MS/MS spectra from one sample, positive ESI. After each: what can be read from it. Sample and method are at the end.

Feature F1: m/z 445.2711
183.1043 15
165.0910 53 C10H13O2+
147.0769 19
123.0414 4
119.1165 9
119.0862 100 C9H11+
119.0486 8 C8H7O+
117.0694 31 C9H9+
106.0676 21
Assignment: Ion C23H42O6P+, likely [M+H]+ of C23H41O6P; structure open. Class: Lactones. A better scan would help confirm this. Eluted at 5.5 min.
Ranked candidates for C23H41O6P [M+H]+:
Salinipostin C, CCCCCCCCCCCCCOP1(=O)OCC2COC(=O)C2=C(CCCC)O1, p=18%
Salinipostin E, CCCCCCCCCCCCCOP1(=O)OCC2COC(=O)C2=C(CC(C)C)O1, p=15%
not listed, p=67%

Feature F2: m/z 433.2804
344.2110 14 C23H26N3+ loss of H11NO4
278.1728 27
260.1484 17
258.2947 11
232.1688 9 C15H22NO+
215.1383 41 C10H19N2O3+
214.1407 6
200.1094 20
197.1332 20 C15H17+
184.0785 6
182.0284 27
158.0643 10
156.1489 6 C8H18N3+
156.1124 100 C7H14N3O+
154.0881 10
141.0998 28
111.1077 7
111.0876 26
Assignment: Ion formula probably C23H37N4O4+. A better scan would help confirm this. Eluted at 2.9 min.

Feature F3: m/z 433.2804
433.2793 100 C23H37N4O4+ (precursor)
415.2697 8 C23H35N4O3+ loss of H2O
399.2451 2
398.2998 1
398.2372 4
391.2546 6
278.9597 1
278.1716 3 C14H22N4O2+•
199.2107 2
199.1697 12 C12H23O2+
185.1543 3 C11H21O2+
183.0980 5
157.1149 5
156.1582 1
156.1119 28 C7H14N3O+
139.1303 1
Assignment: Ion formula probably C23H37N4O4+. A better scan would help confirm this. Eluted at 2.9 min.

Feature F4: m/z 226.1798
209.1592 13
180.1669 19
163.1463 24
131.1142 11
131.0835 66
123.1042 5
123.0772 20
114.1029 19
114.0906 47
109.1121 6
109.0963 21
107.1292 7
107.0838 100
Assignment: Composition C13H24NO2+; not identified further. A better scan would help confirm this. Some main peaks are unassigned, so the spectrum may be mixed. Eluted at 5.5 min.

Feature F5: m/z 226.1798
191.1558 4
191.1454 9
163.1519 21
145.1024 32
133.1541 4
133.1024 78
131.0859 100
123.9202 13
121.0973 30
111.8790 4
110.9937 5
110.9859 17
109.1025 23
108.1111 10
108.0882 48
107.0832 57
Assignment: Ion formula probably C13H24NO2+. A better scan would help confirm this. Eluted at 5.4 min.

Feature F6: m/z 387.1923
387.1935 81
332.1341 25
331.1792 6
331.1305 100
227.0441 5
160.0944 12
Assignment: Candidate ion formulas, none certain: C21H27N2O5+ (56% of fragment height). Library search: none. Eluted at 3.7 min.

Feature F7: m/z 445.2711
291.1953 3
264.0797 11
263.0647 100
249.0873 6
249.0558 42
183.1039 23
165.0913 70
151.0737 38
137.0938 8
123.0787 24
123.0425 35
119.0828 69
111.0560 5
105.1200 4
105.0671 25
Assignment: Ion formula probably C23H42O6P+. A better scan would help confirm this. Eluted at 5.5 min.

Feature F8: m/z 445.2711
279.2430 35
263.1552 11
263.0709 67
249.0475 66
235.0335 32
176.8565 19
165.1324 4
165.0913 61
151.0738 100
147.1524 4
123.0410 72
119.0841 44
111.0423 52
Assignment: Ion formula probably C23H42O6P+. A better scan would help confirm this. Some main peaks are unassigned, so the spectrum may be mixed. Eluted at 5.5 min.

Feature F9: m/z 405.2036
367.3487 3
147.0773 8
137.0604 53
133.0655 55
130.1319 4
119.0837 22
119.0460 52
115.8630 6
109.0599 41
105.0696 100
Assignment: By mass alone: 105.0696 C8H9+. Candidate ion formulas, none certain: C21H29N2O6+ (79% of fragment height). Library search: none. Eluted at 3.4 min.

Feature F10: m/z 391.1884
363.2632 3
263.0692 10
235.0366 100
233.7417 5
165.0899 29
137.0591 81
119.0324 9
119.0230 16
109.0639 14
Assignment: No formula scored well. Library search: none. Eluted at 3.3 min.

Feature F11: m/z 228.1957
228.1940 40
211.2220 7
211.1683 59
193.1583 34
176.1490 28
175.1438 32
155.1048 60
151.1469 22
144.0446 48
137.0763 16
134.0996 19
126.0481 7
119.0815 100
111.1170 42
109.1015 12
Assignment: Ion formula probably C13H26NO2+. Some main peaks are unassigned, so the spectrum may be mixed. Eluted at 3.2 min.

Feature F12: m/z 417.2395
236.0208 5
235.0900 3
235.0358 100 C8H12O6P+
217.0210 6
137.0579 23
119.0470 9
109.0629 4
Assignment: [M+H]+ of C21H37O6P; a weak lead is Salinipostin K, CCCCCCCCCCCCCOP1(=O)OCC2COC(=O)C2=C(CC)O1 or something close to it. A better scan would help confirm this. Eluted at 5.2 min.
Ranked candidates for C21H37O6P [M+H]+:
Salinipostin K, CCCCCCCCCCCCCOP1(=O)OCC2COC(=O)C2=C(CC)O1, p=60%
not listed, p=40%

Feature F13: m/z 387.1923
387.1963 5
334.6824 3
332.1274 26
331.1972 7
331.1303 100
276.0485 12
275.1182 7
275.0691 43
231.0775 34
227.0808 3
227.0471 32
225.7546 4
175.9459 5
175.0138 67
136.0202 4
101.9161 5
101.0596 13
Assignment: No formula scored well. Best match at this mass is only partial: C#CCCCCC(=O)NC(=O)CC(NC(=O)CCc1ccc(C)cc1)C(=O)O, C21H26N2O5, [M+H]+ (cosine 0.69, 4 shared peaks). Eluted at 3.6 min.

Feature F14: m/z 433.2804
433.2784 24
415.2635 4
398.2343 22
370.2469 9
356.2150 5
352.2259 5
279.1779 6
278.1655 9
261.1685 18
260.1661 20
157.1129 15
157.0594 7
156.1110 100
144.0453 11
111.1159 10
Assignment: Ion formula probably C23H37N4O4+. A better scan would help confirm this. Some main peaks are unassigned, so the spectrum may be mixed. Eluted at 2.9 min.

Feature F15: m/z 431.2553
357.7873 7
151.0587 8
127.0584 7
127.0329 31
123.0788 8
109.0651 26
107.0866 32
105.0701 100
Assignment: By mass alone: 109.0651 C7H9O+, 105.0701 C8H9+. No formula scored well. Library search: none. Eluted at 5.3 min.

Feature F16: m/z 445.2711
165.0907 23 C10H13O2+
137.0941 11
119.1219 4
119.0851 100 C9H11+
117.0692 8 C9H9+
109.0613 12
Assignment: Ion C23H42O6P+, likely [M+H]+ of C23H41O6P; structure open. Class: Lactones. A better scan would help confirm this. Eluted at 5.5 min.
Ranked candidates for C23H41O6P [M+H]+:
Salinipostin C, CCCCCCCCCCCCCOP1(=O)OCC2COC(=O)C2=C(CCCC)O1, p=18%
Salinipostin E, CCCCCCCCCCCCCOP1(=O)OCC2COC(=O)C2=C(CC(C)C)O1, p=15%
not listed, p=67%

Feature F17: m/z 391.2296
283.1537 18 C13H21N3O4+•
277.1504 11 C10H21N4O5+
250.0768 3
208.0992 5
207.1362 5
207.0976 100
205.9611 3
177.0885 41 C7H9N6+
177.0531 10
Assignment: Likely Hexa(methoxymethyl)melamine, COCN(COC)c1nc(N(COC)COC)nc(N(COC)COC)n1 (C15H30N6O6, [M+H]+). Class: Organonitrogen compounds. Eluted at 2.9 min.
Ranked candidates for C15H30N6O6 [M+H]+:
Hexa(methoxymethyl)melamine, COCN(COC)c1nc(N(COC)COC)nc(N(COC)COC)n1, p=90%
not listed, p=10%

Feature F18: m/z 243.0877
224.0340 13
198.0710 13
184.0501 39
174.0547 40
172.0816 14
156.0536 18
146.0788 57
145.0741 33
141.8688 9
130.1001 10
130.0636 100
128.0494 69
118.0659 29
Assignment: Composition C12H11N4O2+; not identified further. A better scan would help confirm this. Eluted at 2.3 min.

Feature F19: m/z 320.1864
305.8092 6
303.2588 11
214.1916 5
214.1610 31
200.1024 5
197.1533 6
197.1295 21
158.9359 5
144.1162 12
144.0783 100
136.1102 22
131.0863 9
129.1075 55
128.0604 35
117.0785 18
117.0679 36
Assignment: Composition C18H26NO4+; not identified further. A better scan would help confirm this. Some main peaks are unassigned, so the spectrum may be mixed. Eluted at 3.0 min.

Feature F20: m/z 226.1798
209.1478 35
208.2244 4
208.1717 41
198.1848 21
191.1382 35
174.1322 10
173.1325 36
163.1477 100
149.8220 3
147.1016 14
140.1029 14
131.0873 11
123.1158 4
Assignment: Composition C13H24NO2+; not identified further. Eluted at 5.5 min.

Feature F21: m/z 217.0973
157.0814 8
131.0864 17 C10H11+ loss of C2H2N2O2
131.0681 52
130.1216 3
130.0841 21
130.0638 100 C9H8N+ loss of C3H5NO2
113.0487 7
Assignment: Ion C12H13N2O2+, likely [M+H]+ of C12H12N2O2; structure open. Eluted at 2.1 min.

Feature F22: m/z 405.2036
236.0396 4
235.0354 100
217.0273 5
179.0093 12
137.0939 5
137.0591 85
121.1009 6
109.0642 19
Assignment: By mass alone: 121.1009 C9H13+. Candidate ion formulas, none certain: C17H35NaO7P+ (87% of fragment height); C24H30NaO4+ (84% of fragment height). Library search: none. Eluted at 3.5 min.

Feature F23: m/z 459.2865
264.0745 7
263.2328 4
263.0685 100 C10H16O6P+
165.0896 28 C10H13O2+
123.0807 4
121.1096 11
Assignment: Ion formula probably C24H44O6P+. Eluted at 5.6 min.
Ranked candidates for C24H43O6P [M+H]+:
Salinipostin B, CCCCCCCCCCCCCCOP1(=O)OCC2COC(=O)C2=C(CCCC)O1, p=11%
Salinipostin D, CCCCCCCCCCCCCCOP1(=O)OCC2COC(=O)C2=C(CC(C)C)O1, p=9%
not listed, p=80%

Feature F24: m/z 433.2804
433.2794 20 C23H37N4O4+ (precursor)
417.2592 5
399.2449 4
398.2457 6 C23H32N3O3+ loss of H2O + NH3
388.2608 3
370.2425 3
342.2431 3
338.2123 3
314.1902 4
314.1778 6
278.1743 8 C16H24NO3+
243.1334 7 C11H19N2O4+
183.0971 7
157.1427 3
157.1145 19
156.1124 100 C7H14N3O+
111.1167 6 C8H15+
Assignment: Ion formula probably C23H37N4O4+. Eluted at 2.9 min.

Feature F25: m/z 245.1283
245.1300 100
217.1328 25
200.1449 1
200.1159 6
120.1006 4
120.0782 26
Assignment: Ion formula probably C14H17N2O2+. Eluted at 2.1 min.

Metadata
Species: Salinispora pacifica
Mass spectrometer: 6520 Quadrupole Time-of-Flight LC/MS
Preparation in this study: Cultures grown in A1 medium, extracted with ethyl acetate at day 7 and 12; LC-MS on an Agilent 6520 Q-TOF, positive ionization.
Medium: A1 medium
Extract: ethyl acetate
Setting: isolation site: Puerto Vallarta
Strain: CNY_498
Time: day 7
Title: Salinispora chemotyping project
MassIVE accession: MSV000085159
